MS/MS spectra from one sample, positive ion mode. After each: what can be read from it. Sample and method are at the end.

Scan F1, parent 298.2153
158.055  2
159.066  47
160.068  5
172.075  49 [C11H10NO+]
173.082  16
174.077  2
183.069  3
184.077  4 [C12H10NO+]
185.081  3
186.087  6
197.081  2
198.092  6 [C13H12NO+]
200.105  4 [C13H14NO+ loss of C7H14]
210.089  3
211.095  2
214.120  2
296.199  11
298.216  100 [C20H28NO+ (precursor)]
Which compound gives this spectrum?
Tentatively CCCCCCCCC=CCc1cc(=O)c2ccccc2[nH]1 or a related isomer (C20H27NO, [M+H]+). Class: Quinolines and derivatives. Estimated probability 0.51. RT = 275 s.
Structure candidates for C20H27NO [M+H]+, most likely first: CCCCCCCCC=CCc1cc(=O)c2ccccc2[nH]1: 51%; 2-[(E)-dec-1-enyl]-1-methylquinolin-4-one, CCCCCCCCC=Cc1cc(=O)c2ccccc2n1C: 6%; 2-octyl-1-prop-1-enylquinolin-4-one, CC=Cn1c(CCCCCCCC)cc(=O)c2ccccc21: 4%; not listed: 39%

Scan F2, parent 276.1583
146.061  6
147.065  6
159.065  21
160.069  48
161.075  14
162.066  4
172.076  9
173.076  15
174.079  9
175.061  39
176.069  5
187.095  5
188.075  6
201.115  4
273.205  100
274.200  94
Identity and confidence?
Tentative composition C16H22NO3+. Some main peaks are unassigned, so the spectrum may be mixed. RT = 276 s

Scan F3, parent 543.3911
270.186  19 [C18H24NO+]
272.201  100 [C18H26NO+]
273.202  14
Identity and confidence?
Tentative composition C36H51N2O2+. Estimated probability 0.82. RT = 277 s

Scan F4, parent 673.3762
169.046  5 [C6H10NaO4+]
211.129  16 [C10H20NaO3+]
286.178  3
315.102  39
333.115  10
357.188  7
381.261  69
382.265  14
383.266  3
503.240  21 [C22H40NaO11+]
504.244  8
527.317  23 [C26H48NaO9+]
528.321  10
537.238  3
673.378  100 [C32H58NaO13+ (precursor)]
Identity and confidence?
Tentatively Rha-Rha-C10-C10, CCCCCCCC(CC(=O)O)OC(=O)CC(CCCCCCC)OC1OC(C)C(O)C(O)C1OC1OC(C)C(O)C(O)C1O or a related isomer (C32H58O13, [M+Na]+). Class: Fatty Acyls. Estimated probability 0.65. RT = 296 s.
Structure candidates for C32H58O13 [M+Na]+, most likely first: Rha-Rha-C10-C10, CCCCCCCC(CC(=O)O)OC(=O)CC(CCCCCCC)OC1OC(C)C(O)C(O)C1OC1OC(C)C(O)C(O)C1O: 65%; CCCCCCCC(CC(=O)O)OC(=O)CC(CCCCCCC)OC1OC(C)C(O)C(OC2OC(C)C(O)C(O)C2O)C1O: 6%; CCCCCCCC(CC(=O)O)OC(=O)CC(CCCCCCC)OC1(OC2OC(C)C(O)C(O)C2O)COC(C)C(O)C1O: 5%; CCCCCC(C)C(CC(=O)O)OC(=O)CC(OC1OC(C)C(O)C(O)C1OC1OC(C)C(O)C(O)C1O)C(C)CCCCC: 4%; not listed: 20%

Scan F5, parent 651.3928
85.026  6
97.063  5 [C6H9O+]
135.116  28 [C10H15+]
153.054  6 [C8H9O3+]
153.127  100 [C10H17O+]
154.132  12
171.066  5 [C8H11O4+]
171.137  78 [C10H19O2+]
172.139  11
189.149  16 [C10H21O3+]
239.090  12 [C12H15O5+]
293.119  5 [C19H17O3+]
Identity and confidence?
Tentatively Rha-Rha-C10-C10, CCCCCCCC(CC(=O)O)OC(=O)CC(CCCCCCC)OC1OC(C)C(O)C(O)C1OC1OC(C)C(O)C(O)C1O or a related isomer (C32H58O13, [M+H]+). Class: Fatty Acyls. Estimated probability 0.62. RT = 296 s.
Structure candidates for C32H58O13 [M+H]+, most likely first: Rha-Rha-C10-C10, CCCCCCCC(CC(=O)O)OC(=O)CC(CCCCCCC)OC1OC(C)C(O)C(O)C1OC1OC(C)C(O)C(O)C1O: 62%; CCCCCCCC(CC(=O)O)OC(=O)CC(CCCCCCC)OC1OC(C)C(O)C(OC2OC(C)C(O)C(O)C2O)C1O: 12%; not listed: 26%

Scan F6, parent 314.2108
146.059  18 [C9H8NO+]
147.068  5
158.060  5 [C10H8NO+]
159.068  29
160.068  3
162.056  9 [C9H8NO2+]
172.075  12 [C11H10NO+]
173.080  4
174.054  12 [C10H8NO2+]
175.062  43
176.064  5
183.065  4
184.077  7 [C12H10NO+]
185.083  2
186.078  4
188.071  25 [C11H10NO2+]
189.074  7
198.091  7 [C13H12NO+]
200.077  3
202.085  5 [C12H12NO2+]
312.230  18
314.211  100 [C20H28NO2+ (precursor)]
Which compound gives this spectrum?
Likely formula C20H27NO2 ([M+H]+, ion C20H28NO2+). Class: Quinolines and derivatives. Estimated probability 0.88. RT = 304 s.
Structure candidates for C20H27NO2 [M+H]+, most likely first: 1-hydroxy-2-[(Z)-undec-4-enyl]quinolin-4-one, CCCCCCC=CCCCc1cc(=O)c2ccccc2n1O: 27%; 1-methoxy-3-methyl-2-[(E)-non-2-enyl]quinolin-4-one, CCCCCCC=CCc1c(C)c(=O)c2ccccc2n1OC: 4%; not listed: 69%

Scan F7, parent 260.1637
105.030  3
130.066  4 [C9H8N+]
142.063  2 [C10H8N+]
144.051  3
146.061  6 [C9H8NO+]
147.069  4
148.074  2 [C9H10NO+]
158.065  3
159.070  4
161.074  2
173.993  2
174.052  5
175.062  35
176.063  7
177.093  2 [C11H13O2+ loss of C5H9N]
185.087  3
186.054  6
188.067  8
189.079  10
214.109  2
258.151  10
260.163  100 [C16H22NO2+ (precursor)]
What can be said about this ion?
Likely formula C16H21NO2 ([M+H]+, ion C16H22NO2+). Estimated probability 0.74. RT = 306 s.
Structure candidates for C16H21NO2 [M+H]+, most likely first: 2-heptyl-3-hydroxy-4(1H)-Quinolone, CCCCCCCc1nc2ccccc2c(O)c1O: 24%; not listed: 76%

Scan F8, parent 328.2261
120.025  6
146.033  5
154.059  5
158.059  13 [C10H8NO+]
159.069  59
172.074  75 [C11H10NO+]
173.077  23
183.054  5
184.082  9
186.089  6 [C12H12NO+]
190.027  5
198.089  10 [C13H12NO+]
200.113  5
201.106  5
210.099  5
212.105  6 [C14H14NO+]
216.091  6
217.128  6
324.226  7
325.243  8
326.247  100
328.225  21 [C21H30NO2+ (precursor)]
What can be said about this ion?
Likely formula C21H29NO2 ([M+H]+, ion C21H30NO2+). Class: Quinolines and derivatives. Estimated probability 0.85. RT = 309 s.
Structure candidates for C21H29NO2 [M+H]+, most likely first: CCCCCCC=CCCCCc1cc(O)c2ccccc2[n+]1[O-] (in silico): 12%; not listed: 88%

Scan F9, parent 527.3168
153.127  3 [C10H17O+]
169.048  7
187.055  4
211.130  45
212.128  5
263.039  3
263.113  3
357.188  49
358.189  8
381.257  63 [C20H38NaO5+]
382.261  8
423.267  3 [C22H40NaO6+]
527.315  100 [C26H48NaO9+ (precursor)]
Best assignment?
[M+Na]+ of C26H48O9; probably Rha-C10-C10, CCCCCCCC(CC(=O)O)OC(=O)CC(CCCCCCC)OC1OC(C)C(O)C(O)C1O or a near isomer. Class: Fatty Acyls. Estimated probability 0.79. RT = 311 s.
Structure candidates for C26H48O9 [M+Na]+, most likely first: Rha-C10-C10, CCCCCCCC(CC(=O)O)OC(=O)CC(CCCCCCC)OC1OC(C)C(O)C(O)C1O: 79%; not listed: 21%

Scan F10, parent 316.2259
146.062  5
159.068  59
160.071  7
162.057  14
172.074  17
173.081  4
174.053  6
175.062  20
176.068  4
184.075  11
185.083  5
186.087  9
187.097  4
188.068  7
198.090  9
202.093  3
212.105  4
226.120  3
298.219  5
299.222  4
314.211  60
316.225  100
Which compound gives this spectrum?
Likely formula C20H29NO2 ([M+H]+, ion C20H30NO2+). RT = 311 s

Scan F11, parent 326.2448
159.066  25
160.072  6
172.076  52 [C11H10NO+]
173.081  7
175.058  5
183.069  7
184.075  10 [C12H10NO+]
185.083  8
186.089  8 [C12H12NO+]
190.029  3
198.092  17 [C13H12NO+]
199.099  8
200.107  4 [C13H14NO+]
212.106  4 [C14H14NO+]
225.115  4
324.231  62
326.247  100 [C22H32NO+ (precursor)]
Annotation?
Likely formula C22H31NO ([M+H]+, ion C22H32NO+). Class: Quinolines and derivatives. Estimated probability 0.96. RT = 311 s.
Structure candidates for C22H31NO [M+H]+, most likely first: 2-[(E)-tridec-4-enyl]-1H-quinolin-4-one, CCCCCCCCC=CCCCc1cc(=O)c2ccccc2[nH]1: 30%; 3-[(E)-dodec-1-enyl]-2-methyl-1H-quinolin-4-one, CCCCCCCCCCC=Cc1c(C)[nH]c2ccccc2c1=O: 8%; not listed: 62%

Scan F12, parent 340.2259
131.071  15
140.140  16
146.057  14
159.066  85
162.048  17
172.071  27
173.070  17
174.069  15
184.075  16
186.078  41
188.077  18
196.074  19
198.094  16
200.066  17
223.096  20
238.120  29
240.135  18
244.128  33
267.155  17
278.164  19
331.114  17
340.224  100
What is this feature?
Tentative composition C22H30NO2+. This scan alone may not settle the call. Some main peaks are unassigned, so the spectrum may be mixed. RT = 315 s

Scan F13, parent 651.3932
69.032  6 [C4H5O+]
97.068  5
135.116  9 [C10H15+]
148.067  5
153.052  5
153.127  100 [C10H17O+]
154.131  16
157.049  9 [C7H9O4+]
159.068  7
171.138  94 [C10H19O2+]
172.136  8
181.154  4
190.142  7
201.061  5 [C5H13O8+]
212.109  7
213.075  13 [C10H13O5+]
231.086  9 [C10H15O6+]
239.092  16 [C12H15O5+]
257.104  5 [C12H17O6+]
275.105  11 [C19H15O2+]
276.127  5
649.447  6
Identity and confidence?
Tentatively Rha-Rha-C10-C10, CCCCCCCC(CC(=O)O)OC(=O)CC(CCCCCCC)OC1OC(C)C(O)C(O)C1OC1OC(C)C(O)C(O)C1O or a related isomer (C32H58O13, [M+H]+). Class: Fatty Acyls. Estimated probability 0.58. RT = 317 s.
Structure candidates for C32H58O13 [M+H]+, most likely first: Rha-Rha-C10-C10, CCCCCCCC(CC(=O)O)OC(=O)CC(CCCCCCC)OC1OC(C)C(O)C(O)C1OC1OC(C)C(O)C(O)C1O: 58%; CCCCCCCC(CC(=O)O)OC(=O)CC(CCCCCCC)OC1OC(C)C(O)C(OC2OC(C)C(O)C(O)C2O)C1O: 12%; not listed: 30%

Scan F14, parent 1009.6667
135.118  6 [C10H15+]
153.127  56 [C10H17O+]
154.130  5
171.138  100 [C10H19O2+]
172.142  8
189.148  28 [C10H21O3+]
239.097  4
275.113  4 [C12H19O7+]
293.124  5 [C12H21O8+]
341.269  10 [C20H37O4+]
359.280  11 [C20H39O5+]
Which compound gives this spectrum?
Tentative composition C52H97O18+. Estimated probability 0.71. RT = 317 s.
Structure candidates for C26H48O9 [2M+H]+, most likely first: Rha-C10-C10, CCCCCCCC(CC(=O)O)OC(=O)CC(CCCCCCC)OC1OC(C)C(O)C(O)C1O: 30%; not listed: 70%

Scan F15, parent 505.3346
135.117  30 [C10H15+]
153.127  100 [C10H17O+]
154.131  7
171.137  41 [C10H19O2+]
Which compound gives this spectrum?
[M+H]+ of C26H48O9; probably Rha-C10-C10, CCCCCCCC(CC(=O)O)OC(=O)CC(CCCCCCC)OC1OC(C)C(O)C(O)C1O or a near isomer. Class: Fatty Acyls. Estimated probability 0.79. RT = 318 s.
Structure candidates for C26H48O9 [M+H]+, most likely first: Rha-C10-C10, CCCCCCCC(CC(=O)O)OC(=O)CC(CCCCCCC)OC1OC(C)C(O)C(O)C1O: 79%; not listed: 21%

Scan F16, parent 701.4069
85.029  3 [C4H5O2+]
169.047  9 [C6H10NaO4+]
211.131  7
225.123  4
239.159  6 [C12H24NaO3+]
315.104  55
316.112  8
333.117  16
334.114  5
357.187  10
358.193  4
385.219  5
409.292  49
410.296  24
478.658  4
503.241  16 [C22H40NaO11+]
504.246  3
531.273  8 [C24H44NaO11+]
555.353  28
556.341  6
557.367  3
701.412  100 [C34H62NaO13+ (precursor)]
Best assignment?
Tentatively CCCCCCCCCC(CC(=O)O)OC(=O)CC(CCCCCCC)OC1OC(C)C(O)C(O)C1OC1OC(C)C(O)C(O)C1O or a related isomer (C34H62O13, [M+Na]+). Class: Fatty Acyls. Estimated probability 0.52. RT = 323 s.
Structure candidates for C34H62O13 [M+Na]+, most likely first: CCCCCCCCCC(CC(=O)O)OC(=O)CC(CCCCCCC)OC1OC(C)C(O)C(O)C1OC1OC(C)C(O)C(O)C1O: 38%; not listed: 62%

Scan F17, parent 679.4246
93.070  6 [C7H9+]
111.041  8
129.055  8 [C6H9O3+]
135.118  21 [C10H15+]
153.052  12
153.128  95 [C10H17O+]
154.128  12
163.148  43 [C12H19+]
171.066  10 [C8H11O4+]
171.138  83 [C10H19O2+]
172.139  12
181.159  72 [C12H21O+]
182.167  8
199.167  100 [C12H23O2+]
200.168  6
201.075  7 [C9H13O5+]
213.073  10 [C10H13O5+]
217.178  9 [C12H25O3+]
239.091  16 [C12H15O5+]
257.103  10 [C12H17O6+]
275.111  10 [C12H19O7+]
293.119  9 [C19H17O3+]
Best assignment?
Tentatively CCCCCCCCCC(CC(=O)OC(CCCCCCC)CC(=O)O)OC1OC(C)C(O)C(O)C1OC1OC(C)C(O)C(O)C1O or a related isomer (C34H62O13, [M+H]+). Class: Fatty Acyls. Estimated probability 0.52. RT = 324 s.
Structure candidates for C34H62O13 [M+H]+, most likely first: CCCCCCCCCC(CC(=O)OC(CCCCCCC)CC(=O)O)OC1OC(C)C(O)C(O)C1OC1OC(C)C(O)C(O)C1O: 18%; CCCCCCCCCC(CC(=O)O)OC(=O)CC(CCCCCCC)OC1OC(C)C(O)C(O)C1OC1OC(C)C(O)C(O)C1O: 14%; not listed: 68%

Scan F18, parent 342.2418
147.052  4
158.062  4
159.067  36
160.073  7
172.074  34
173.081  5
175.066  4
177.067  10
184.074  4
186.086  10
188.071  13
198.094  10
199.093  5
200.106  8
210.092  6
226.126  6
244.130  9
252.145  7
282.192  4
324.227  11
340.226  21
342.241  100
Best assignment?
Likely formula C22H31NO2 ([M+H]+, ion C22H32NO2+). RT = 325 s

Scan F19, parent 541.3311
150.966  6
187.059  21
197.104  6 [C7H17O6+]
202.047  8
211.130  10 [C10H20NaO3+]
212.109  6
213.150  5 [C12H21O3+]
225.142  20
258.147  7
263.045  5
268.167  6
279.153  7 [C14H24NaO4+]
301.125  6
335.175  6
342.284  5
357.181  25
371.195  12
395.283  23 [C23H39O5+]
396.291  7
397.269  6
497.272  5 [C24H42NaO9+ loss of C3H8]
541.337  100 [C27H50NaO9+ (precursor)]
What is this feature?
Likely formula C27H50O9 ([M+Na]+, ion C27H50NaO9+). This scan alone may not settle the call. Estimated probability 0.75. RT = 330 s

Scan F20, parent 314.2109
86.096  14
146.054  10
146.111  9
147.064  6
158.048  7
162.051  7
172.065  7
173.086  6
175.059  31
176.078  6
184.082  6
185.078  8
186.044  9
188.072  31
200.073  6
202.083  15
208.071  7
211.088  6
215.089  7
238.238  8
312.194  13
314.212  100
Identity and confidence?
Tentative composition C20H28NO2+. RT = 332 s

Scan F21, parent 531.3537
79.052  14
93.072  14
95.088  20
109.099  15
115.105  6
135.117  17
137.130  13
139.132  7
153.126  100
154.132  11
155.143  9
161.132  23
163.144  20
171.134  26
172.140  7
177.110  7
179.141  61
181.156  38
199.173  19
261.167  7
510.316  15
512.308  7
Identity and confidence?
Likely formula C28H50O9 ([M+H]+, ion C28H51O9+). Some main peaks are unassigned, so the spectrum may be mixed. RT = 336 s

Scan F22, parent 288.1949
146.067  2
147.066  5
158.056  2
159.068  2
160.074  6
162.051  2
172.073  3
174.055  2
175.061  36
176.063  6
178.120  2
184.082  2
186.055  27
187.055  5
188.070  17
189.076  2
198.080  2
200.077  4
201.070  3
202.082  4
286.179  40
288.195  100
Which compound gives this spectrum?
The ion is C18H26NO2+. RT = 338 s

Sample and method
Source: Pseudomonas aeruginosa
Acquired on: microTOF LC
Extract: ethyl acetate/methanol
Strain: PA14
Genotype: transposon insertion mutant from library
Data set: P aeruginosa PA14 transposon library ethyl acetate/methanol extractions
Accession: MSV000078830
